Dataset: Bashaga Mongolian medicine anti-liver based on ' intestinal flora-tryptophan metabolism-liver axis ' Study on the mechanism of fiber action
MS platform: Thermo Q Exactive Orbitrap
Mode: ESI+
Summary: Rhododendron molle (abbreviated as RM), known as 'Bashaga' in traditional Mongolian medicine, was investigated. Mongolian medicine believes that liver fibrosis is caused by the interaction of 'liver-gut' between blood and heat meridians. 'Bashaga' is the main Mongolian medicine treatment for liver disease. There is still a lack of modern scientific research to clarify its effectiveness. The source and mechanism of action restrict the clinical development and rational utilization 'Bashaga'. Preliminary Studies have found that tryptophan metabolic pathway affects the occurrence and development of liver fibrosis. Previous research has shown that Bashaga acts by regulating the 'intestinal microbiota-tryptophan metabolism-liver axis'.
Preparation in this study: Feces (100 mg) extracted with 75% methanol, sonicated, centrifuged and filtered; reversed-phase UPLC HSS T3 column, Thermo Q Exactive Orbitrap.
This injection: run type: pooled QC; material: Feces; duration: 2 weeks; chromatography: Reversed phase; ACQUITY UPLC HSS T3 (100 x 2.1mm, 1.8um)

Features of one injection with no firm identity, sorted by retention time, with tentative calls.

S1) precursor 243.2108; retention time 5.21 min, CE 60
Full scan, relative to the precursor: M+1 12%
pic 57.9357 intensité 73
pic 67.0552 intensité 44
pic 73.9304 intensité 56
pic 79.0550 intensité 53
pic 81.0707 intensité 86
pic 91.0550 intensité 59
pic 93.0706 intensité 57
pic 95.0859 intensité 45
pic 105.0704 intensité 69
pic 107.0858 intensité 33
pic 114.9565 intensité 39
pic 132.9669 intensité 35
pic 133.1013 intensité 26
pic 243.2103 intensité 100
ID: By mass alone: 107.0858 C8H11+, 105.0704 C8H9+, 95.0859 C7H11+, 93.0706 C7H9+, 91.0550 C7H7+, 81.0707 C6H9+, 79.0550 C6H7+. Commonly read as 91.0550 (benzyl or tropylium), though other structures fit.

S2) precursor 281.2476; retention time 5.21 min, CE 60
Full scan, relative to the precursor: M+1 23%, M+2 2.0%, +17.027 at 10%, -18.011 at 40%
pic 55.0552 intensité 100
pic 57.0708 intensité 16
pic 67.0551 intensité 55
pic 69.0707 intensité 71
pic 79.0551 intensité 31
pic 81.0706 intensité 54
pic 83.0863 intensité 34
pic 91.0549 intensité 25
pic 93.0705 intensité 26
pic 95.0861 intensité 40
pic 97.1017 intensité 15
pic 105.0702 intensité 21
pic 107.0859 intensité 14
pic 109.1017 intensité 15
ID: Composition C18H33O2+; not identified further. Class: Fatty Acyls.
Fragment ions: 55.0552 C4H7+ | 57.0708 C4H9+ | 67.0551 C5H7+ | 69.0707 C5H9+ | 79.0551 C6H7+ | 81.0706 C6H9+ | 83.0863 C6H11+ (loss of C12H22O2) | 91.0549 C7H7+ (loss of C11H26O2) | 93.0705 C7H9+ (loss of C11H24O2) | 95.0861 C7H11+ (loss of C11H22O2) | 97.1017 C7H13+ (loss of C11H20O2) | 105.0702 C8H9+ (loss of C10H24O2) | 107.0859 C8H11+ (loss of C10H22O2) | 109.1017 C8H13+ (loss of C10H20O2)

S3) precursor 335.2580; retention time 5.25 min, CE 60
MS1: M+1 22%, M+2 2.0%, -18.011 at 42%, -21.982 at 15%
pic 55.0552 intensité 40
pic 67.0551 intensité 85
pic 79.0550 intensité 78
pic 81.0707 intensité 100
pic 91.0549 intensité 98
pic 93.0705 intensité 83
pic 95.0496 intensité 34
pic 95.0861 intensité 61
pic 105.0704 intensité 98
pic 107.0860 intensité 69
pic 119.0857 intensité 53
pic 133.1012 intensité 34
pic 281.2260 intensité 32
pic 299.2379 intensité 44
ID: A weak lead: MG 18:3, C21H36O4, [M+H-H2O]+.
Fragment ions: 55.0552 C4H7+ | 67.0551 C5H7+ | 79.0550 C6H7+ | 81.0707 C6H9+ | 91.0549 C7H7+ | 93.0705 C7H9+ | 95.0496 C6H7O+ | 95.0861 C7H11+ | 105.0704 C8H9+ | 107.0860 C8H11+ | 119.0857 C9H11+ | 133.1012 C10H13+ | 299.2379 C21H31O+ (loss of 2 H2O)

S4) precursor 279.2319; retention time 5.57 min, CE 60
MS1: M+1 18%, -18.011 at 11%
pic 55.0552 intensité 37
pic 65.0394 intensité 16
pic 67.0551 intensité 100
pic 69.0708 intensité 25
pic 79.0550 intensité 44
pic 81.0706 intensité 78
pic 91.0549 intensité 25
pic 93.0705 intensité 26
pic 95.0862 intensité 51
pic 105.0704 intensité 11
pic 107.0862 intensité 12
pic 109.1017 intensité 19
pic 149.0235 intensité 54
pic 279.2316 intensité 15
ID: A weak lead: FA 18:2;O, C18H32O3, [M+H-H2O]+.
Fragment ions: 55.0552 C4H7+ | 65.0394 C5H5+ | 67.0551 C5H7+ | 69.0708 C5H9+ | 79.0550 C6H7+ | 81.0706 C6H9+ (loss of C12H22O2) | 91.0549 C7H7+ (loss of C11H24O2) | 93.0705 C7H9+ (loss of C11H22O2) | 95.0862 C7H11+ (loss of C11H20O2) | 105.0704 C8H9+ (loss of C10H22O2) | 107.0862 C8H11+ (loss of C10H20O2) | 109.1017 C8H13+ (loss of C10H18O2) | 279.2316 C18H31O2+ (precursor)

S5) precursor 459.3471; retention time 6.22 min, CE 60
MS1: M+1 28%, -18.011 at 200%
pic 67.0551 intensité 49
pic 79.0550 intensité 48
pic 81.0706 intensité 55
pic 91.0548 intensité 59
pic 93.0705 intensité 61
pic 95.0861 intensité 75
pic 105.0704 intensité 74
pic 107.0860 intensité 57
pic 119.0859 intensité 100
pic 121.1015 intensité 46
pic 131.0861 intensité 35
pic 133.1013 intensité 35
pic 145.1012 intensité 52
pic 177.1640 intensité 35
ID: Ion C29H47O4+, likely [M+H]+ of C29H46O4; structure open. Class: Prenol lipids.
Fragment ions: 67.0551 C5H7+ | 79.0550 C6H7+ | 81.0706 C6H9+ | 91.0548 C7H7+ | 93.0705 C7H9+ | 95.0861 C7H11+ | 105.0704 C8H9+ | 107.0860 C8H11+ | 119.0859 C9H11+ | 121.1015 C9H13+ | 131.0861 C10H11+ | 133.1013 C10H13+ | 145.1012 C11H13+ | 177.1640 C13H21+

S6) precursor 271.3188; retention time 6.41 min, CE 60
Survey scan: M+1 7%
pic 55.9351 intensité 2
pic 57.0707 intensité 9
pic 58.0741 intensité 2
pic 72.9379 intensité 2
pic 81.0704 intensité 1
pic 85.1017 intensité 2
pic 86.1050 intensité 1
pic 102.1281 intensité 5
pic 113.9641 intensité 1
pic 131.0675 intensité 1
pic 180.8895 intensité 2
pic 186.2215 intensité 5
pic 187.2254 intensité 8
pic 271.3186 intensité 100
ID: Composition C18H40N+; not identified further. The selected precursor is its M+1 isotope peak.

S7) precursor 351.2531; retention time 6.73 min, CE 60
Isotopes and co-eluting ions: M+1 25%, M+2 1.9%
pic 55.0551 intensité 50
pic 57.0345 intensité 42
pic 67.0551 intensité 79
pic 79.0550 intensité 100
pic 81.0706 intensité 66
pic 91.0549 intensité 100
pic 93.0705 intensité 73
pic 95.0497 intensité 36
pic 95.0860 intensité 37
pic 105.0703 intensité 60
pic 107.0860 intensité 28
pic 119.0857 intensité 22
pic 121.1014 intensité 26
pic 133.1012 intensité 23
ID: Ion C21H35O4+, likely [M+H]+ of C21H34O4; structure open. Class: Fatty Acyls.
Fragment ions: 55.0551 C4H7+ | 57.0345 C3H5O+ | 67.0551 C5H7+ | 79.0550 C6H7+ | 81.0706 C6H9+ | 91.0549 C7H7+ | 93.0705 C7H9+ | 95.0497 C6H7O+ | 95.0860 C7H11+ | 105.0703 C8H9+ | 107.0860 C8H11+ | 119.0857 C9H11+ | 121.1014 C9H13+ | 133.1012 C10H13+

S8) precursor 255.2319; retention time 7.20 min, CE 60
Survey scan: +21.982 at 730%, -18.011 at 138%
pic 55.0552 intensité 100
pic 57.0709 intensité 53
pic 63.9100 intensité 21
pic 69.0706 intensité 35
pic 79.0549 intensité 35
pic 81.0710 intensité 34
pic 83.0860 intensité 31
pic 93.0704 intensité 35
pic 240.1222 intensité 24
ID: Ion C16H31O2+, likely [M+H]+ of C16H30O2; structure open. Class: Fatty Acyls.
Fragment ions: 55.0552 C4H7+ | 57.0709 C4H9+ (loss of C12H22O2) | 69.0706 C5H9+ (loss of C11H22O2) | 79.0549 C6H7+ (loss of C10H24O2) | 81.0710 C6H9+ (loss of C10H22O2) | 83.0860 C6H11+ (loss of C10H20O2) | 93.0704 C7H9+ (loss of C9H22O2)

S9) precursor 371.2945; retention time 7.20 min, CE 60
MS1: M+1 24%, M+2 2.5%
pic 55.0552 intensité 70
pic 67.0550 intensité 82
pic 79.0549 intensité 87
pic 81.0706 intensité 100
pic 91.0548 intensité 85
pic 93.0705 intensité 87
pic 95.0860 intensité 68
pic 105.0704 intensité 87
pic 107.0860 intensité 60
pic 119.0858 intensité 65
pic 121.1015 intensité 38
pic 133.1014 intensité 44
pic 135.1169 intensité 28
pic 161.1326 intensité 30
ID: Composition C25H39O2+; not identified further. Class: Steroids and steroid derivatives. This scan alone may not settle the call.
Fragment ions: 55.0552 C4H7+ | 67.0550 C5H7+ | 79.0549 C6H7+ | 81.0706 C6H9+ | 91.0548 C7H7+ | 93.0705 C7H9+ | 95.0860 C7H11+ | 105.0704 C8H9+ | 107.0860 C8H11+ | 119.0858 C9H11+ | 121.1015 C9H13+ | 133.1014 C10H13+ | 135.1169 C10H15+ | 161.1326 C12H17+

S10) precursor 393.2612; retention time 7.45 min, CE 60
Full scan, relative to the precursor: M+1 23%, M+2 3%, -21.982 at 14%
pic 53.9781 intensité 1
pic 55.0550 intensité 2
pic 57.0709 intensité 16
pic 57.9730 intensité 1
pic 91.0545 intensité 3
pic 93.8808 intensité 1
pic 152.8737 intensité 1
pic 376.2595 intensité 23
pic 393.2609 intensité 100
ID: A weak lead: MG 18:2;O, C21H38O5, [M+Na]+. This ion alone may not settle the call.
Fragment ions: 55.0550 C4H7+ | 57.0709 C4H9+ | 91.0545 C7H7+ | 393.2609 C21H38NaO5+ (precursor)

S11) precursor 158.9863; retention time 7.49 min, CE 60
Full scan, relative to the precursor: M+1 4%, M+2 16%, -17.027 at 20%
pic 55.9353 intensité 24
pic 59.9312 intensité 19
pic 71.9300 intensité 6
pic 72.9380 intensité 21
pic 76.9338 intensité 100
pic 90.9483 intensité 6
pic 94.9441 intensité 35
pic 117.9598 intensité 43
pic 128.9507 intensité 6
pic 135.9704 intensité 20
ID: Reads as inorganic or metal-containing ion.

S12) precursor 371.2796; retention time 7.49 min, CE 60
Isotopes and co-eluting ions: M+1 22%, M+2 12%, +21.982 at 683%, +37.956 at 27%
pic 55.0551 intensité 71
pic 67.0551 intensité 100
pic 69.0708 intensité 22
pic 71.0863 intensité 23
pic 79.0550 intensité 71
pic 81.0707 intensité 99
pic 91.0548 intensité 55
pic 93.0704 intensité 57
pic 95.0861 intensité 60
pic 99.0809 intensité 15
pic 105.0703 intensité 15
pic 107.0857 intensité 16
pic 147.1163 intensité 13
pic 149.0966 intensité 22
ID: A weak lead: MG 18:2;O, C21H38O5, [M+H]+.
Fragment ions: 55.0551 C4H7+ | 67.0551 C5H7+ | 69.0708 C5H9+ | 71.0863 C5H11+ | 79.0550 C6H7+ | 81.0707 C6H9+ | 91.0548 C7H7+ | 93.0704 C7H9+ | 95.0861 C7H11+ | 99.0809 C6H11O+ | 105.0703 C8H9+ | 107.0857 C8H11+ | 149.0966 C10H13O+

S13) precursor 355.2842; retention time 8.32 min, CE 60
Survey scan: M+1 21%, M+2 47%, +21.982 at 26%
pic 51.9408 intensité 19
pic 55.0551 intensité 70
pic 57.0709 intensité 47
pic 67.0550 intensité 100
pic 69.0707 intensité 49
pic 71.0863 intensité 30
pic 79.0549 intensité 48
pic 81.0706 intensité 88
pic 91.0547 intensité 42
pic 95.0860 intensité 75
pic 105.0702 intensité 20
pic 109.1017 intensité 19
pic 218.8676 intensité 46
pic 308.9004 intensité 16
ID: Ion C21H39O4+, likely [M+H]+ of C21H38O4; structure open.
Fragment ions: 55.0551 C4H7+ | 57.0709 C4H9+ | 67.0550 C5H7+ | 69.0707 C5H9+ | 71.0863 C5H11+ | 79.0549 C6H7+ | 81.0706 C6H9+ | 91.0547 C7H7+ | 95.0860 C7H11+ | 105.0702 C8H9+ | 109.1017 C8H13+

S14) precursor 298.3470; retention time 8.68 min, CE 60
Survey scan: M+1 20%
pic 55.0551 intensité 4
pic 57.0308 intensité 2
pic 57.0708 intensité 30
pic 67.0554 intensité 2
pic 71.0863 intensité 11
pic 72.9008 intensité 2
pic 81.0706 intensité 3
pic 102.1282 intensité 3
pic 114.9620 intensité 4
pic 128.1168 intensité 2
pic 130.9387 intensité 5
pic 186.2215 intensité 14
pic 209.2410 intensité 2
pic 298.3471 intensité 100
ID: Composition C20H44N+; not identified further. Class: Organonitrogen compounds. This scan alone may not settle the call.
Fragment ions: 55.0551 C4H7+ | 57.0708 C4H9+ | 71.0863 C5H11+ | 102.1282 C6H16N+ (loss of C14H28) | 298.3471 C20H44N+ (precursor)

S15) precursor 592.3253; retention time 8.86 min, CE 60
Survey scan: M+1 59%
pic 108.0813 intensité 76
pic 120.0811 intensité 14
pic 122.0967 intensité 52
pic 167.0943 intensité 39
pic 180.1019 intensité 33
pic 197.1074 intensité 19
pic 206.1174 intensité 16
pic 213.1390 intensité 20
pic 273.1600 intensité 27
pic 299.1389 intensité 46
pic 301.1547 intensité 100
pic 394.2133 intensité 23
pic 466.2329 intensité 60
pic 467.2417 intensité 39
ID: By mass alone: 122.0967 C8H12N+, 120.0811 C8H10N+, 108.0813 C7H10N+.

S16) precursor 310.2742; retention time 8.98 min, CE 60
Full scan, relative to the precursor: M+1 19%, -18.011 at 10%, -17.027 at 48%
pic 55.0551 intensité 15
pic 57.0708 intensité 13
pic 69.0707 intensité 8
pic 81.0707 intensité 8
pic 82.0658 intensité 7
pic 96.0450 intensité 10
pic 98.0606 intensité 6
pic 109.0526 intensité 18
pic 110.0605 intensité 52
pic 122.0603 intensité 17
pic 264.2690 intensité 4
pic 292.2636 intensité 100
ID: Composition C19H36NO2+; not identified further.
Fragment ions: 55.0551 C4H7+ | 57.0708 C4H9+ | 69.0707 C5H9+ | 81.0707 C6H9+ | 82.0658 C5H8N+ | 96.0450 C5H6NO+ | 98.0606 C5H8NO+ | 109.0526 C6H7NO+• | 110.0605 C6H8NO+ | 122.0603 C7H8NO+ (loss of C12H28O) | 264.2690 C18H34N+ (loss of CH2O2)

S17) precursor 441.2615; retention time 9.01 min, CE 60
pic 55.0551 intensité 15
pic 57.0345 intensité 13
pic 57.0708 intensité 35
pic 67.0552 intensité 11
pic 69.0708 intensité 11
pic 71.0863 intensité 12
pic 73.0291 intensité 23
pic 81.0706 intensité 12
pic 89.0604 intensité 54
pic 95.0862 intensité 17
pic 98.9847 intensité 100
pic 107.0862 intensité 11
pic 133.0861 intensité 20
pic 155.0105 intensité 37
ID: Likely the lipid LPG O-14:1 (C20H41O8P, [M+H]+). The spectrum may be mixed.
Fragment ions: 55.0551 C4H7+ | 57.0345 C3H5O+ | 57.0708 C4H9+ | 67.0552 C5H7+ | 69.0708 C5H9+ | 71.0863 C5H11+ | 73.0291 C3H5O2+ | 81.0706 C6H9+ | 89.0604 C4H9O2+ | 95.0862 C7H11+ | 98.9847 H4O4P+ | 107.0862 C8H11+ | 133.0861 C6H13O3+ | 155.0105 C3H8O5P+

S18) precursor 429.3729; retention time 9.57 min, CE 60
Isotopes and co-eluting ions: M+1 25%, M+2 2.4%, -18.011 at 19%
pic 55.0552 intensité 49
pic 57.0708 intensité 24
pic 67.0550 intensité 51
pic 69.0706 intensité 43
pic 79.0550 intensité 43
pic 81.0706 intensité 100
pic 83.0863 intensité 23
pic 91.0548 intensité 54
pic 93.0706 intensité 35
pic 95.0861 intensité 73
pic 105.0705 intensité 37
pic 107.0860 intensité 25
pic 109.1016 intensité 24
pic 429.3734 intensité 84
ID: Ion C29H49O2+, likely [M+H]+ of C29H48O2; structure open. Class: Steroids and steroid derivatives.
Fragment ions: 55.0552 C4H7+ | 57.0708 C4H9+ | 67.0550 C5H7+ | 69.0706 C5H9+ | 79.0550 C6H7+ | 81.0706 C6H9+ | 83.0863 C6H11+ | 91.0548 C7H7+ | 93.0706 C7H9+ | 95.0861 C7H11+ | 105.0705 C8H9+ | 107.0860 C8H11+ | 109.1016 C8H13+ | 429.3734 C29H49O2+ (precursor)
Ranked candidates for C29H48O2 [M+H]+: CCC(CCC(C)C1CCC2C3C(=O)C=C4CC(O)CCC4(C)C3CCC12C)C(C)C (0.12) | CCC(CCC(C)C1CCC2C3C(C=O)=C4CC(O)CCC4(C)C3CCC12C)C(C)C (0.08) | none of these (0.80)

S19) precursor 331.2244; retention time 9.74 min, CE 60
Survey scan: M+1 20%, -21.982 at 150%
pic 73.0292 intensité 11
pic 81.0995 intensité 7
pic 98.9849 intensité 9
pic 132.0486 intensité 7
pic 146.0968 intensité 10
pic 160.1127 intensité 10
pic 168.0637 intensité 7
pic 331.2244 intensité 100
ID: Composition C19H32NaO3+; not identified further. This ion alone may not settle the call.

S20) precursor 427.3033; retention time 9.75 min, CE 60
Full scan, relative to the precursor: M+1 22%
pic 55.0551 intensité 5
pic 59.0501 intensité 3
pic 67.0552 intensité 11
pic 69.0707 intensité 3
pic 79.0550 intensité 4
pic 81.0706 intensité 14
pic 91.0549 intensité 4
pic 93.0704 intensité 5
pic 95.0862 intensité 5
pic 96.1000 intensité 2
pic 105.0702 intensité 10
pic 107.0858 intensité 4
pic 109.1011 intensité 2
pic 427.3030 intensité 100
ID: By mass alone: 107.0858 C8H11+, 105.0702 C8H9+, 95.0862 C7H11+, 93.0704 C7H9+, 91.0549 C7H7+, 81.0706 C6H9+, 79.0550 C6H7+, 69.0707 C5H9+. Commonly read as 91.0549 (benzyl or tropylium), though other structures fit.

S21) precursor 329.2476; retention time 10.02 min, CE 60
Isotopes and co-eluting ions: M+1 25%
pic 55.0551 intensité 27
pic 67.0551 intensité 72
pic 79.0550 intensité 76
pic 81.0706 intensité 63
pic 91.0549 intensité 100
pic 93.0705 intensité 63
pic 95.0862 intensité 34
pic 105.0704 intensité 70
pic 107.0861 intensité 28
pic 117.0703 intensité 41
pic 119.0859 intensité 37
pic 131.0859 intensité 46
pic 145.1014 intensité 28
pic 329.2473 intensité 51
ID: A weak lead: FA 22:6, C22H32O2, [M+H]+.
Fragment ions: 55.0551 C4H7+ | 67.0551 C5H7+ | 79.0550 C6H7+ | 81.0706 C6H9+ | 91.0549 C7H7+ | 93.0705 C7H9+ | 95.0862 C7H11+ | 105.0704 C8H9+ | 107.0861 C8H11+ | 117.0703 C9H9+ | 119.0859 C9H11+ | 131.0859 C10H11+ (loss of C12H22O2) | 145.1014 C11H13+ (loss of C11H20O2) | 329.2473 C22H33O2+ (precursor)

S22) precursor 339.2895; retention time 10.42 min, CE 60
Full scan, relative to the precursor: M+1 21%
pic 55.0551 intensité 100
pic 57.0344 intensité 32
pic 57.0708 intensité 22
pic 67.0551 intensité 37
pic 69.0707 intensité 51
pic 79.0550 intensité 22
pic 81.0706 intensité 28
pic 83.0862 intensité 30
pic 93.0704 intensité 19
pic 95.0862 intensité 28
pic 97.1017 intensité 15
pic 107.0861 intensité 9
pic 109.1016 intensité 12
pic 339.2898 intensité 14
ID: Ion C21H39O3+, likely [M+H]+ of C21H38O3; structure open.
Fragment ions: 55.0551 C4H7+ | 57.0344 C3H5O+ | 57.0708 C4H9+ | 67.0551 C5H7+ | 69.0707 C5H9+ | 79.0550 C6H7+ | 81.0706 C6H9+ | 83.0862 C6H11+ | 93.0704 C7H9+ | 95.0862 C7H11+ | 97.1017 C7H13+ | 107.0861 C8H11+ | 109.1016 C8H13+ | 339.2898 C21H39O3+ (precursor)
Ranked candidates for C21H38O3 [M+H]+: Glycidyl oleate, CCCCCCCCC=CCCCCCCCC(=O)OCC1CO1 (0.49) | none of these (0.51)

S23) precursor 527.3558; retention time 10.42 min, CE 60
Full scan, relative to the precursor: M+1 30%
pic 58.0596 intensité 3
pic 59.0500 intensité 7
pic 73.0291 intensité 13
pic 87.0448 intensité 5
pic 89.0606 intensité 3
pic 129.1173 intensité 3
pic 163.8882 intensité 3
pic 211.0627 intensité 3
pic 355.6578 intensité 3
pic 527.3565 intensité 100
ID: By mass alone: 89.0606 C4H9O2+, 87.0448 C4H7O2+, 73.0291 C3H5O2+. Commonly read as 89.0606 (polyethylene glycol unit), though other structures fit.

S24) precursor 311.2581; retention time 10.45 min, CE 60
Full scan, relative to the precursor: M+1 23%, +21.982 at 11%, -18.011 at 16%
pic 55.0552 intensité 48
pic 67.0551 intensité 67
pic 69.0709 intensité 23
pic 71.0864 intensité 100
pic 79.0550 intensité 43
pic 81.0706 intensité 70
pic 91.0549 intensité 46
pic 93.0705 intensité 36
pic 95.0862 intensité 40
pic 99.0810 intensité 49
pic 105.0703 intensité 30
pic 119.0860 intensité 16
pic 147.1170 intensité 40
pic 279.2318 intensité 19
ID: A weak lead: FA 18:2;O methyl ester, C19H34O3, [M+H]+.
Fragment ions: 55.0552 C4H7+ | 67.0551 C5H7+ | 69.0709 C5H9+ | 71.0864 C5H11+ | 79.0550 C6H7+ | 81.0706 C6H9+ | 91.0549 C7H7+ | 93.0705 C7H9+ | 95.0862 C7H11+ | 99.0810 C6H11O+ | 105.0703 C8H9+ | 119.0860 C9H11+ (loss of C10H24O3) | 147.1170 C11H15+ (loss of C8H20O3)

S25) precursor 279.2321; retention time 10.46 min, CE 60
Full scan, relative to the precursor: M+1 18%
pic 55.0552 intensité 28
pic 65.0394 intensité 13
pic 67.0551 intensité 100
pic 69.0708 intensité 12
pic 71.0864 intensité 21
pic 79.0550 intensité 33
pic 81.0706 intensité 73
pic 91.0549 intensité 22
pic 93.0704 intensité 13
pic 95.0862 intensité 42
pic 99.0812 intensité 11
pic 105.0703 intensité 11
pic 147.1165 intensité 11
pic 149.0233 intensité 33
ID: A weak lead: FA 18:2;O, C18H32O3, [M+H-H2O]+.
Fragment ions: 55.0552 C4H7+ | 65.0394 C5H5+ | 67.0551 C5H7+ | 69.0708 C5H9+ | 71.0864 C5H11+ | 79.0550 C6H7+ | 81.0706 C6H9+ (loss of C12H22O2) | 91.0549 C7H7+ (loss of C11H24O2) | 93.0704 C7H9+ (loss of C11H22O2) | 95.0862 C7H11+ (loss of C11H20O2) | 99.0812 C6H11O+ (loss of C12H20O) | 105.0703 C8H9+ (loss of C10H22O2)

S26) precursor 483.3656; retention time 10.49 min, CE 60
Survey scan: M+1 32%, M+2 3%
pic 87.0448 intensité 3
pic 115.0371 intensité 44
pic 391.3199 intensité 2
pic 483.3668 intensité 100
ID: Tentative composition C26H52NaO6+.
Fragment ions: 87.0448 C4H7O2+ | 115.0371 C3H8NaO3+ | 391.3199 C23H44NaO3+ (loss of C3H8O3) | 483.3668 C26H52NaO6+ (precursor)

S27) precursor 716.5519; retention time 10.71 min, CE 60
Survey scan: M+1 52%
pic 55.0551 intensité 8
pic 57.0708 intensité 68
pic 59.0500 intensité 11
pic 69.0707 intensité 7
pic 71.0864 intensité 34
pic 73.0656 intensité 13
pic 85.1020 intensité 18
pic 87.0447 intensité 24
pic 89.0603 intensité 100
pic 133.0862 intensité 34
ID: [M+NH4]+ of C36H74O12; a weak lead is CCCCCCCCCCCCCCOCCOCCOCCOCCOCCOCCOCCOCCOCCOCCOCCO or something close to it. Class: Organooxygen compounds.
Fragment ions: 55.0551 C4H7+ | 57.0708 C4H9+ | 59.0500 C3H7O+ | 69.0707 C5H9+ | 71.0864 C5H11+ | 73.0656 C4H9O+ | 85.1020 C6H13+ | 87.0447 C4H7O2+ | 89.0603 C4H9O2+ | 133.0862 C6H13O3+
Ranked candidates for C36H74O12 [M+NH4]+: CCCCCCCCCCCCCCOCCOCCOCCOCCOCCOCCOCCOCCOCCOCCOCCO (0.56) | none of these (0.44)

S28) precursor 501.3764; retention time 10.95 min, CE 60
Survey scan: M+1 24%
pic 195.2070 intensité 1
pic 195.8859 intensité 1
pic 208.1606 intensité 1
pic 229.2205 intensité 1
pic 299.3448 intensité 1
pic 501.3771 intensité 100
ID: Composition C26H54NaO7+; not identified further. This ion alone may not settle the call.

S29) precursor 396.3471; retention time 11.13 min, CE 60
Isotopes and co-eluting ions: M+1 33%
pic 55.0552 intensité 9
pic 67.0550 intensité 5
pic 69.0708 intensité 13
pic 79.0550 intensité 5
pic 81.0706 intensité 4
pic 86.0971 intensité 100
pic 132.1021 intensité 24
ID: Ion C24H46NO3+, likely [M+H]+ of C24H45NO3; structure open. Class: Carboxylic acids and derivatives. This scan alone may not settle the call.
Fragment ions: 55.0552 C4H7+ | 67.0550 C5H7+ | 69.0708 C5H9+ | 79.0550 C6H7+ | 81.0706 C6H9+ | 86.0971 C5H12N+ | 132.1021 C6H14NO2+
